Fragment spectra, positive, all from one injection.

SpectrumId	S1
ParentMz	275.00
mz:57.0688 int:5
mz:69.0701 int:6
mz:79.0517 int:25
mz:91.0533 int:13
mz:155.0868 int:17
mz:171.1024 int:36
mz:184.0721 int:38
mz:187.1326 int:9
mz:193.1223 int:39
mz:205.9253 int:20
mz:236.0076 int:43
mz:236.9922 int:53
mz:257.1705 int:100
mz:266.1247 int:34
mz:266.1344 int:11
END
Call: Likely inorganic or metal-containing ion. This scan alone may not settle the call. Observed at 14.5 min.

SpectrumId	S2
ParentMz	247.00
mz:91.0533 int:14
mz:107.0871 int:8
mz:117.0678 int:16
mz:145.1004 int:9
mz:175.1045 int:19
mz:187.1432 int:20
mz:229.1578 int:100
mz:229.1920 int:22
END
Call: Likely inorganic or metal-containing ion. This scan alone may not settle the call. Observed at 14.5 min.

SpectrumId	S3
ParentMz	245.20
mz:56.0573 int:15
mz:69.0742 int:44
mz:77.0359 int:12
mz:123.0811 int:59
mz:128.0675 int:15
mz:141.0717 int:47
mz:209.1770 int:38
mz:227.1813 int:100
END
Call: Likely inorganic or metal-containing ion. This scan alone may not settle the call. Observed at 14.5 min.

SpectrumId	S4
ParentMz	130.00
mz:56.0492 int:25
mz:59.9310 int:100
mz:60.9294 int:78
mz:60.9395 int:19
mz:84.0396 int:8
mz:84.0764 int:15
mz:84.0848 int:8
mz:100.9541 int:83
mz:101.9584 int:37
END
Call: Likely inorganic or metal-containing ion. Observed at 14.4 min.

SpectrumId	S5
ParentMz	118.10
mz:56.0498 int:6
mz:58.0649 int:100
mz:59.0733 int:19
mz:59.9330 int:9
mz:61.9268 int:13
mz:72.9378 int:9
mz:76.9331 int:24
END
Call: No annotation. Observed at 14.4 min.

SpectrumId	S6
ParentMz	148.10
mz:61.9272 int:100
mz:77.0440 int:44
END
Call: Likely inorganic or metal-containing ion. This scan alone may not settle the call. Observed at 14.4 min.

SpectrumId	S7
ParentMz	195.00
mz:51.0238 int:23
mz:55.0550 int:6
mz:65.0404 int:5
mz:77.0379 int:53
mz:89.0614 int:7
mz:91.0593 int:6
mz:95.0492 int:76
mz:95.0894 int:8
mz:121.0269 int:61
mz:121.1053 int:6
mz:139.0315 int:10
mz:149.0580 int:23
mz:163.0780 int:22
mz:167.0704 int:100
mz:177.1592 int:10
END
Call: No confident match or formula. Observed at 14.5 min.

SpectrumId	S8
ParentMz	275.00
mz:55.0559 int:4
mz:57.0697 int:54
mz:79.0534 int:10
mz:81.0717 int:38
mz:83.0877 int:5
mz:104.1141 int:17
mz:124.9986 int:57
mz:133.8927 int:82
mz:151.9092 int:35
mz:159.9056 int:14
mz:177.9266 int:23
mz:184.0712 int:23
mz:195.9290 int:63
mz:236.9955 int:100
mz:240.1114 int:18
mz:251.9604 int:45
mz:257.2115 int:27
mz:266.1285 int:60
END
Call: Likely inorganic or metal-containing ion. This scan alone may not settle the call. Observed at 14.4 min.

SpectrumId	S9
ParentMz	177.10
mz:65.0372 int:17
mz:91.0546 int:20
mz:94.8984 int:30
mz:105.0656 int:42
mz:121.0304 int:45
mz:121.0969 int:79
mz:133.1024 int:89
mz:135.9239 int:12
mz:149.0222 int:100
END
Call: No confident match or formula. Observed at 14.4 min.

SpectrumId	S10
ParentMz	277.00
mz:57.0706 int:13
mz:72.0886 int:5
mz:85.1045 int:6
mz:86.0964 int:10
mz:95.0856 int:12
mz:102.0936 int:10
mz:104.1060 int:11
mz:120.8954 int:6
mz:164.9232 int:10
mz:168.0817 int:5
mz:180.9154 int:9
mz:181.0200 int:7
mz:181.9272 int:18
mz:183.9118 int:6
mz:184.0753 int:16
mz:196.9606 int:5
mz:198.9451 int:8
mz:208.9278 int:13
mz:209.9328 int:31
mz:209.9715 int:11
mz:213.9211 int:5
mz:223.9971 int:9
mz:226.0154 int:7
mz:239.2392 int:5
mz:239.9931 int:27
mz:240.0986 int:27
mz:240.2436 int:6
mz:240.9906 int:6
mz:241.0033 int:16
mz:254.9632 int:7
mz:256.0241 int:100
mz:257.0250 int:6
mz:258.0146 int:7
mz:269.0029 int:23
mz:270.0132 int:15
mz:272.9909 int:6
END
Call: Not annotated. Observed at 14.4 min.

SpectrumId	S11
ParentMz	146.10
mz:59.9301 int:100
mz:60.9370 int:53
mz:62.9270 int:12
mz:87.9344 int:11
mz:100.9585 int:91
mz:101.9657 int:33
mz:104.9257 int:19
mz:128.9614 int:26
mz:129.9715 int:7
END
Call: Likely inorganic or metal-containing ion. Observed at 14.4 min.

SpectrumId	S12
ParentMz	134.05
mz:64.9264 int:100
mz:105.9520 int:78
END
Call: Likely inorganic or metal-containing ion. This scan alone may not settle the call. Observed at 14.4 min.

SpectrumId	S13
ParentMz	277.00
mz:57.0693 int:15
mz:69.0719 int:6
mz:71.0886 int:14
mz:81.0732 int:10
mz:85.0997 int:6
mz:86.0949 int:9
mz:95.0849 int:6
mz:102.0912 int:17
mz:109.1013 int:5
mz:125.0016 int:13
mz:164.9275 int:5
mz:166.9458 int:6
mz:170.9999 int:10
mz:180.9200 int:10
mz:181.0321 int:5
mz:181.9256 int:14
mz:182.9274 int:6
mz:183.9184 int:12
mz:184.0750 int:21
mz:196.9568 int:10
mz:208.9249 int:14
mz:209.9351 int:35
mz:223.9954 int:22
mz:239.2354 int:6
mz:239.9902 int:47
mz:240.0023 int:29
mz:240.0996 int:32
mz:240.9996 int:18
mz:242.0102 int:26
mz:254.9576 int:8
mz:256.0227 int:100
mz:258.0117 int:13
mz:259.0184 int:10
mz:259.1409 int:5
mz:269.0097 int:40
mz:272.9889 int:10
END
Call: Unknown. Observed at 14.4 min.

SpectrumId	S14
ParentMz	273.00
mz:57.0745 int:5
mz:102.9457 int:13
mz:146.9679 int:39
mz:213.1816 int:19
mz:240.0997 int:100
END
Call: Likely inorganic or metal-containing ion. This scan alone may not settle the call. Observed at 14.4 min.

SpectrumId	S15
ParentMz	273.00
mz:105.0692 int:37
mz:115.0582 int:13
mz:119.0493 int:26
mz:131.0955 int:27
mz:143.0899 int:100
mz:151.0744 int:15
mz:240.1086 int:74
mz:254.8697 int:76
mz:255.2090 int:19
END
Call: Likely inorganic or metal-containing ion. This scan alone may not settle the call. Observed at 14.5 min.

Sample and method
Source: Mus musculus
MS platform: ABI Sciex 5600 TripleTOF
Study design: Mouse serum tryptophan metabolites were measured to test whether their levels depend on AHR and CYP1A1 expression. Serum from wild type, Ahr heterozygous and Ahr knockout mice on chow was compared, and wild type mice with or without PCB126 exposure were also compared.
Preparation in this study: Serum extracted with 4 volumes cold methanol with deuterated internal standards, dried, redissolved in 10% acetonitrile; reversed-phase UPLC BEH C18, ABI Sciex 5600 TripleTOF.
Sample: genotype: wild type; material: serum; treatment: none (chow diet); chromatography: Reversed phase; ACQUITY UPLC BEH C18 (100 x 2.1mm,1.7um)
Data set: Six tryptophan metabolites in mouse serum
